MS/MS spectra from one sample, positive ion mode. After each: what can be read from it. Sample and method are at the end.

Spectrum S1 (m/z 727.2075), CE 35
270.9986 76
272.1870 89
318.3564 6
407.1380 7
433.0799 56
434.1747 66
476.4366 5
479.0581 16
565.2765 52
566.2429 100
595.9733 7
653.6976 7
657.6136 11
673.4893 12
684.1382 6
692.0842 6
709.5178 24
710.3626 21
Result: Candidate ion formulas, none certain: C24H43N2O21S+ (score 0.12, explains 59%). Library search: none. RT = 2589 s

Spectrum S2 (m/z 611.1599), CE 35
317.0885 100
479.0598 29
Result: Tentative composition C27H31O16+. A better scan would help confirm this. RT = 2597 s

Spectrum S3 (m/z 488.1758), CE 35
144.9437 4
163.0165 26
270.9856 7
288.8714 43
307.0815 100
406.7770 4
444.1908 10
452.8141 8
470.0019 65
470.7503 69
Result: Tentative composition C21H30NO12+. Some main peaks are unassigned, so the spectrum may be mixed. RT = 2612 s

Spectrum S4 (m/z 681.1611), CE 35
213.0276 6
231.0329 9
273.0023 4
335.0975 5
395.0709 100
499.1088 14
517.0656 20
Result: No confident formula. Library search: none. RT = 2694 s

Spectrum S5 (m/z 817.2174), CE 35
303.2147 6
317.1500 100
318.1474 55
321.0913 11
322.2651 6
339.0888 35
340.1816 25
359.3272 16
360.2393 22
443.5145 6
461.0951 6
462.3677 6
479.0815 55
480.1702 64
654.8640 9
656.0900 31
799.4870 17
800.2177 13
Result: Tentative composition C38H41O20+. A better scan would help confirm this. RT = 2718 s

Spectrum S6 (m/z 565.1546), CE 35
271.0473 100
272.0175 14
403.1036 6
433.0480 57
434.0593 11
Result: Composition C26H29O14+; not identified further. A better scan would help confirm this. RT = 2748 s

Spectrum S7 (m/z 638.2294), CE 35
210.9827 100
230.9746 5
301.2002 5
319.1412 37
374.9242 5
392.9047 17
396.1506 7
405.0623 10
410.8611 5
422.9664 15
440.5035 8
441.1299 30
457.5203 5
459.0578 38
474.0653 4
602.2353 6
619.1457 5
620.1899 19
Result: Tentative composition C26H40NO17+. A better scan would help confirm this. Some main peaks are unassigned, so the spectrum may be mixed. RT = 2650 s

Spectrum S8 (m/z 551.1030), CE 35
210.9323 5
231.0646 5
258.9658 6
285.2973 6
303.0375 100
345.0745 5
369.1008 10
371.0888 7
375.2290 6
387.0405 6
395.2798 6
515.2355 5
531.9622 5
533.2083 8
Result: Candidate ion formulas, none certain: C18H24N4O14P+ (score 0.25, explains 54%). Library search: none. RT = 2587 s

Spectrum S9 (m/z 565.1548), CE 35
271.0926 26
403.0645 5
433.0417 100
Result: Tentative composition C26H29O14+. Estimated probability 0.54. RT = 2732 s.
Fragment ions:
403.0645 C19H15O10+ loss of C7H14O4
433.0417 C19H13O12+ loss of C7H16O2

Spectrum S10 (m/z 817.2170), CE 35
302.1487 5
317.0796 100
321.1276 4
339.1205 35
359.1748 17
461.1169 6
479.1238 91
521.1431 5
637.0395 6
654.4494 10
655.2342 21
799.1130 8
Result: Tentative composition C38H41O20+. A better scan would help confirm this. Estimated probability 0.88. RT = 2725 s.
Fragment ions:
317.0796 C20H13O4+
321.1276 C24H17O+
479.1238 C15H27O17+
521.1431 C28H25O10+

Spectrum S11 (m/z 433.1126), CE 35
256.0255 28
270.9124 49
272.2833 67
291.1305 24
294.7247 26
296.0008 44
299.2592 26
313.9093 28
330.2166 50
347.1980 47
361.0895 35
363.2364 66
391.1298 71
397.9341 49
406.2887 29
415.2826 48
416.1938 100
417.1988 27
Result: Tentative composition C21H21O10+. Some main peaks are unassigned, so the spectrum may be mixed. RT = 2716 s

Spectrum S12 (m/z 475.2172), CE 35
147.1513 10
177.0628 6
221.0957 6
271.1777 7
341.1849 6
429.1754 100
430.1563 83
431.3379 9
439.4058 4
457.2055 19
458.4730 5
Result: Mass differences fit H2O to 457.2055, C2H6O to 429.1754. No confident formula. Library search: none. RT = 2639 s

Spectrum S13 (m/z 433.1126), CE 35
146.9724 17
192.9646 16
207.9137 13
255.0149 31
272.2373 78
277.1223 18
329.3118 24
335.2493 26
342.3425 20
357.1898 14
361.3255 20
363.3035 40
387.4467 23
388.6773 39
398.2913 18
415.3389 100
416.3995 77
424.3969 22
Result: Tentative composition C21H21O10+. Some main peaks are unassigned, so the spectrum may be mixed. RT = 2713 s

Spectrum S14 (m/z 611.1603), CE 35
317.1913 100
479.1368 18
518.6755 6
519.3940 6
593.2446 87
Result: Tentative composition C27H31O16+. A better scan would help confirm this. RT = 2670 s

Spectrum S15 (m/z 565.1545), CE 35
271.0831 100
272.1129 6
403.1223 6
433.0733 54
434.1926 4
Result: Tentative composition C26H29O14+. A better scan would help confirm this. RT = 2749 s

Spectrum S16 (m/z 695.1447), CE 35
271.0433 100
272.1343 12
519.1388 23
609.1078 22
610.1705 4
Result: Candidate ion formulas, none certain: C44H24FN2O4S+ (score 0.14, explains 95%). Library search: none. RT = 2720 s

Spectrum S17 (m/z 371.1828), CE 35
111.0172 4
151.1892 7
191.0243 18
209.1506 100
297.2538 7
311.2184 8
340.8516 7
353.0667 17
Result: No confident formula. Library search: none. RT = 2634 s

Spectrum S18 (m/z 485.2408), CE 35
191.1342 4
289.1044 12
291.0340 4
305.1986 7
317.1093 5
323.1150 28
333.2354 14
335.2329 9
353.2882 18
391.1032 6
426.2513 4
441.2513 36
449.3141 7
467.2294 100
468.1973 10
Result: Mass differences fit H2O to 467.2294, CO2 to 441.2513. No confident formula. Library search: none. RT = 2613 s

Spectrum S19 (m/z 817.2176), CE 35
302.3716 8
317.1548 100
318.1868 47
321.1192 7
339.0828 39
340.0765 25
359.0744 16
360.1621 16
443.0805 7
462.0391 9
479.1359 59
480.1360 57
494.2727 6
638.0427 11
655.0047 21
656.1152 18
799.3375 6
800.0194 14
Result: Tentative composition C38H41O20+. A better scan would help confirm this. RT = 2716 s

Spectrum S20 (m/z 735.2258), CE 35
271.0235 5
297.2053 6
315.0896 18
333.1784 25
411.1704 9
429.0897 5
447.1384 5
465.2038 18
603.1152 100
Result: Candidate ion formulas, none certain: C33H39N2O17+ (score 0.14, explains 80%). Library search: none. RT = 2609 s

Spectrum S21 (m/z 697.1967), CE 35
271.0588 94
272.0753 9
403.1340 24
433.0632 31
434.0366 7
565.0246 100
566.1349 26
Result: Tentative composition C31H37O18+. Some main peaks are unassigned, so the spectrum may be mixed. RT = 2633 s

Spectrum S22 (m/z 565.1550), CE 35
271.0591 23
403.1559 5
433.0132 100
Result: Tentative composition C26H29O14+. A better scan would help confirm this. Some main peaks are unassigned, so the spectrum may be mixed. RT = 2734 s

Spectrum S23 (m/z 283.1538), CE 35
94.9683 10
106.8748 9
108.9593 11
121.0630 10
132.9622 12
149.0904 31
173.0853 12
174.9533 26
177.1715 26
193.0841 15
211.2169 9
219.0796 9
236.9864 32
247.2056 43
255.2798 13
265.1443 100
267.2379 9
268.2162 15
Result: Tentative composition C15H23O5+. Some main peaks are unassigned, so the spectrum may be mixed. RT = 2591 s

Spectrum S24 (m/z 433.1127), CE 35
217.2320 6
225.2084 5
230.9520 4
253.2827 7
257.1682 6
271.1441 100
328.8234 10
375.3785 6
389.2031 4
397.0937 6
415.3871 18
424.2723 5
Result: Tentative composition C21H21O10+. Some main peaks are unassigned, so the spectrum may be mixed. RT = 2710 s

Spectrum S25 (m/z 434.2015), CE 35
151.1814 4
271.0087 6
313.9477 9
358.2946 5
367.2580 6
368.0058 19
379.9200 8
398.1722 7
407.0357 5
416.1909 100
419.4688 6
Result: Mass differences fit H2O to 416.1909. Candidate ion formulas, none certain: C19H32NO10+ (score 0.58, explains 19%). Top candidate: [M+H]+ of C19H31NO10. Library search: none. RT = 2642 s

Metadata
Listed for the study as a whole: Petroselinum crispum, blank sample
Mass spectrometer: LTQ-FT (Thermo Fisher Scientific)
Sample metadata: organism: Petroselinum crispum; cultivar: Paramount; tissue: shoot; treatment: greenhouse grown, 15N labeled
Data set: LC-MS analysis of parsley
